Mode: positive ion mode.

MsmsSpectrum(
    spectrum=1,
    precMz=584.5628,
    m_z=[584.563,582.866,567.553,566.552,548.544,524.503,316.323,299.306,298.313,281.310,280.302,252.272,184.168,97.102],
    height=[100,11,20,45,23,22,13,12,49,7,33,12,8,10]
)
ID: Mass differences fit H2O to 566.552, 2 H2O to 548.544. Likely formula C36H73NO4 ([M+H]+, ion C36H74NO4+). Observed at 9.9 min.

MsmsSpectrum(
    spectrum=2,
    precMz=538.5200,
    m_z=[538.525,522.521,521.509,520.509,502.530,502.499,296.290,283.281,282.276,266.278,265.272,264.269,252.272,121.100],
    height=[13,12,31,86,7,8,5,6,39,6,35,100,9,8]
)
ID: Mass differences fit H2O to 520.509. Tentatively the lipid Cer 34:1;O2 (C34H67NO3, [M+H]+). A better scan would help confirm this. Observed at 9.9 min.

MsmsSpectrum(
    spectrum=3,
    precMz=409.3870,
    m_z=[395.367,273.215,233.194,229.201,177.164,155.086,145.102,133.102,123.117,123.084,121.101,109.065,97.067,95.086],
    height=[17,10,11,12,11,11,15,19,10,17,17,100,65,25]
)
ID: Fragments with one fitting formula: 133.102 C10H13+, 109.065 C7H9O+, 95.086 C7H11+. No confident formula. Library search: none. Observed at 9.9 min.

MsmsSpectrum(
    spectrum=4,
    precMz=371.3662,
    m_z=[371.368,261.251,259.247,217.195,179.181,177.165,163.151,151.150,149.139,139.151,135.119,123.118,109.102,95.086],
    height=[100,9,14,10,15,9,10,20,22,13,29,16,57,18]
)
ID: Composition C27H47+; not identified further. A better scan would help confirm this. Observed at 9.9 min.

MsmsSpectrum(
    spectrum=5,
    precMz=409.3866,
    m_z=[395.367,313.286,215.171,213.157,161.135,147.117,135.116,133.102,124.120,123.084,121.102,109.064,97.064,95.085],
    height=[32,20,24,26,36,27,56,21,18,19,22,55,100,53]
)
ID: Fragments with one fitting formula: 147.117 C11H15+, 121.102 C9H13+, 95.085 C7H11+. No confident formula. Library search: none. Observed at 9.9 min.

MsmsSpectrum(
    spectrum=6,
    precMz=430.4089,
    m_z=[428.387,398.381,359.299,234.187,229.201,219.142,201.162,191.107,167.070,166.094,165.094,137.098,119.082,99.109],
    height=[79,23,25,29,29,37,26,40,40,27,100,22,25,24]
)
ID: Fragments with one fitting formula: 119.082 C4H11N2O2+. No confident formula. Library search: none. Observed at 9.9 min.

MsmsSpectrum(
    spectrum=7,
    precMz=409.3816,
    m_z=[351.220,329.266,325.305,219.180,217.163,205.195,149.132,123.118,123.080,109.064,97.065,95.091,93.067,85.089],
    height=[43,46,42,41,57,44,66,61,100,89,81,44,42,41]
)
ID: Fragments with one fitting formula: 97.065 C6H9O+. No confident formula. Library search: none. Observed at 9.9 min.

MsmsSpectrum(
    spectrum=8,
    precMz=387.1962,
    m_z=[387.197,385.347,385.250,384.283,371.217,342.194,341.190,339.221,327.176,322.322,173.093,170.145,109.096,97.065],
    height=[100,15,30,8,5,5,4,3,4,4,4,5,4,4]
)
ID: Mass differences fit C2H4O2 to 327.176. Fragments with one fitting formula: 97.065 C6H9O+. No confident formula. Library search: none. Observed at 9.9 min.

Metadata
Organism or sample type: Homo sapiens
MS platform: maXis impact HD
This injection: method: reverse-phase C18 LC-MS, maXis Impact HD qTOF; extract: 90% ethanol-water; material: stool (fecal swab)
Project: American Gut Phase 1 - Metabolomics
